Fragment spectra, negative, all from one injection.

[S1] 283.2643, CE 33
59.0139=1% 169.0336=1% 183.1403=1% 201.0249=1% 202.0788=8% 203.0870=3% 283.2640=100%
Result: Likely formula C18H36O2 ([M-H]-, ion C18H35O2-). RT 13.4 min.

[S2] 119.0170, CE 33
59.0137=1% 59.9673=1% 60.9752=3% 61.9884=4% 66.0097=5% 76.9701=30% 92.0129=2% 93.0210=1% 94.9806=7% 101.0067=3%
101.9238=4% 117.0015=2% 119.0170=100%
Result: Reads as inorganic or metal-containing ion. (p = 0.80). RT 13.5 min.

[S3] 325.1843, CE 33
170.0045=1% 183.0121=26%(C8H7O3S-) 184.0200=1% 197.0278=2%(C9H9O3S-) 198.0355=1% 202.0788=8% 203.0865=4% 325.1843=100%(precursor)
Result: Tentatively 4-dodecan-6-ylbenzenesulfonic acid, CCCCCCC(CCCCC)c1ccc(S(=O)(=O)O)cc1 or a related isomer (C18H30O3S, [M-H]-). Class: Benzene and substituted derivatives. (p = 0.51). RT 13.5 min.
Possible structures for C18H30O3S [M-H]- (probability): 4-dodecan-3-ylbenzenesulfonic acid, CCCCCCCCCC(CC)c1ccc(S(=O)(=O)O)cc1 30% | 4-dodecan-2-ylbenzenesulfonic acid, CCCCCCCCCCC(C)c1ccc(S(=O)(=O)O)cc1 9% | 4-dodecan-6-ylbenzenesulfonic acid, CCCCCCC(CCCCC)c1ccc(S(=O)(=O)O)cc1 3% | 4-(4,6,8-trimethylnonan-3-yl)benzenesulfonic acid, CCC(c1ccc(S(=O)(=O)O)cc1)C(C)CC(C)CC(C)C 3% | not listed 55%

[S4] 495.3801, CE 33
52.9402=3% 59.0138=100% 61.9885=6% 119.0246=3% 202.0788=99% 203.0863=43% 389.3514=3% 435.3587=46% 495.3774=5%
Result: Precursor loses C2H4O2 to 435.3587. By mass alone: 59.0138 C2H3O2-. No confident formula. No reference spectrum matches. RT 13.5 min.

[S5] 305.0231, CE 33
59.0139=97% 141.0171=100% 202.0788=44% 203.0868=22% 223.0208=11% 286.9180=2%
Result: Probably not a sample metabolite as such: salt cluster ion, C8H12O8Na3-. (p = 0.97). RT 13.4 min.

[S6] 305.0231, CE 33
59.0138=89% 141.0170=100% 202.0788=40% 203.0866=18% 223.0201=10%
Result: Probably not a sample metabolite as such: salt cluster ion, C8H12O8Na3-. (p = 0.97). RT 13.5 min.

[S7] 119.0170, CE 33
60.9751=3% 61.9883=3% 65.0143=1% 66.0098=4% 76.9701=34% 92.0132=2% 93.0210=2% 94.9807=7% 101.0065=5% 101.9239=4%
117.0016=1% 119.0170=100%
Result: Reads as inorganic or metal-containing ion. (p = 0.80). RT 13.4 min.

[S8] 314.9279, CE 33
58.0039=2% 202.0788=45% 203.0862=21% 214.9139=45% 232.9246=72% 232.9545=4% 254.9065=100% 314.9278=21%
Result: Reads as inorganic or metal-containing ion. (p = 0.80). RT 13.4 min.

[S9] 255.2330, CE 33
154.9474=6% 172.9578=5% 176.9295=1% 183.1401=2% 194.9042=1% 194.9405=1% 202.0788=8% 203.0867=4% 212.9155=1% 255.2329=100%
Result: Likely formula C16H32O2 ([M-H]-, ion C16H31O2-). RT 13.5 min.

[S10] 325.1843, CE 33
119.0505=1% 170.0041=1% 183.0122=29%(C8H7O3S-) 184.0200=2% 197.0280=3%(C9H9O3S-) 202.0788=7% 203.0866=4% 325.1845=100%(precursor)
Result: Tentatively 4-dodecan-6-ylbenzenesulfonic acid, CCCCCCC(CCCCC)c1ccc(S(=O)(=O)O)cc1 or a related isomer (C18H30O3S, [M-H]-). Class: Benzene and substituted derivatives. (p = 0.51). RT 13.4 min.
Possible structures for C18H30O3S [M-H]- (probability): 4-dodecan-3-ylbenzenesulfonic acid, CCCCCCCCCC(CC)c1ccc(S(=O)(=O)O)cc1 30% | 4-dodecan-2-ylbenzenesulfonic acid, CCCCCCCCCCC(C)c1ccc(S(=O)(=O)O)cc1 9% | 4-dodecan-6-ylbenzenesulfonic acid, CCCCCCC(CCCCC)c1ccc(S(=O)(=O)O)cc1 3% | 4-(4,6,8-trimethylnonan-3-yl)benzenesulfonic acid, CCC(c1ccc(S(=O)(=O)O)cc1)C(C)CC(C)CC(C)C 3% | not listed 55%

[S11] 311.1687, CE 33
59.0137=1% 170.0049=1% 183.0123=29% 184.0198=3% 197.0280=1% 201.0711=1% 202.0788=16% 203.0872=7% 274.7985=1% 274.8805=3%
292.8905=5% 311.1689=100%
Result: Likely formula C17H28O3S ([M-H]-, ion C17H27O3S-). RT 13.5 min.

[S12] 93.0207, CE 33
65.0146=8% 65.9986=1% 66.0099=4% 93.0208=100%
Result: Likely formula C3H2N4 ([M-H]-, ion C3HN4-). RT 13.5 min.

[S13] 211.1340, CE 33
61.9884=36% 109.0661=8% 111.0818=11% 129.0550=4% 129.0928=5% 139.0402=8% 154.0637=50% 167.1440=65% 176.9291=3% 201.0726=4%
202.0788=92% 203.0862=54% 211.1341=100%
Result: The ion is C12H19O3-. RT 13.5 min.

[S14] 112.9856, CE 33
68.9959=100%(CF3- (loss of CO2)) 112.9859=33%(precursor)
Result: Likely Trifluoroacetic acid, O=C(O)C(F)(F)F (C2HF3O2, [M-H]-). This scan alone may not settle the call. (p = 0.77). RT 13.4 min.
Possible structures for C2HF3O2 [M-H]- (probability): Trifluoroacetic acid, O=C(O)C(F)(F)F 77% | not listed 23%

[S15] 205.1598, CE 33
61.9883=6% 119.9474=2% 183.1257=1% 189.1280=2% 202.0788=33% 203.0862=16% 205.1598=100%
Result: The ion is C14H21O-. RT 13.5 min.

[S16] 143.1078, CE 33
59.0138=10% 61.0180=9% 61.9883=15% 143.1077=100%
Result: The ion is C8H15O2-. RT 13.4 min.

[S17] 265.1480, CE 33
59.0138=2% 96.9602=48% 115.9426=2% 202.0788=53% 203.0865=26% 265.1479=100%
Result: The ion is C12H25O4S-. RT 13.5 min.

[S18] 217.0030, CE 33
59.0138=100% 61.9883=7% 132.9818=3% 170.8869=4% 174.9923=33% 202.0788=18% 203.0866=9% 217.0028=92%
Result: Precursor loses C2H2O to 174.9923. By mass alone: 59.0138 C2H3O2-. No confident formula. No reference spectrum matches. RT 13.5 min.

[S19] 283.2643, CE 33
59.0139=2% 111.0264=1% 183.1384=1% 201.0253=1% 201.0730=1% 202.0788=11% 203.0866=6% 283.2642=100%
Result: Likely formula C18H36O2 ([M-H]-, ion C18H35O2-). RT 13.5 min.

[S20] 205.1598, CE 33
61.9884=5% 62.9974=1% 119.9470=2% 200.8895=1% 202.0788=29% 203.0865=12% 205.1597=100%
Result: The ion is C14H21O-. RT 13.4 min.

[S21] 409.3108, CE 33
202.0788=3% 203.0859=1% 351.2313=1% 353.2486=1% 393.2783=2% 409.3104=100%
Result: Likely formula C28H42O2 ([M-H]-, ion C28H41O2-). RT 13.4 min.

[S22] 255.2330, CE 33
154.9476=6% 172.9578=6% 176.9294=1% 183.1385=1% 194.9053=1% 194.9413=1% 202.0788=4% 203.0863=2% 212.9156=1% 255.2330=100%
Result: Likely formula C16H32O2 ([M-H]-, ion C16H31O2-). RT 13.4 min.

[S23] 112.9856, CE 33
68.9957=100%(CF3- (loss of CO2)) 112.9856=30%(precursor)
Result: Likely Trifluoroacetic acid, O=C(O)C(F)(F)F (C2HF3O2, [M-H]-). This scan alone may not settle the call. (p = 0.77). RT 13.5 min.
Possible structures for C2HF3O2 [M-H]- (probability): Trifluoroacetic acid, O=C(O)C(F)(F)F 77% | not listed 23%

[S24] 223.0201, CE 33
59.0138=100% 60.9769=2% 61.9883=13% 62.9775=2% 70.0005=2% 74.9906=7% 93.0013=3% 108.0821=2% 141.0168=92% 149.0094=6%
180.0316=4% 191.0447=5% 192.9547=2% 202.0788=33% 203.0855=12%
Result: Probably not a sample metabolite as such: salt cluster ion, C6H9O6Na2-. (p = 0.97). RT 13.4 min.

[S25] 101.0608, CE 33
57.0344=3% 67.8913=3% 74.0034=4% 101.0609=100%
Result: Likely formula C5H10O2 ([M-H]-, ion C5H9O2-). RT 13.5 min.

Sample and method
Acquired on: Thermo Orbitrap Exploris 120
Run type: pooled QC
Sample: material: Colon; chromatography: HILIC; ACQUITY UPLC BEH Amide (150 x 2.1 mm, 1.7 μm)
Data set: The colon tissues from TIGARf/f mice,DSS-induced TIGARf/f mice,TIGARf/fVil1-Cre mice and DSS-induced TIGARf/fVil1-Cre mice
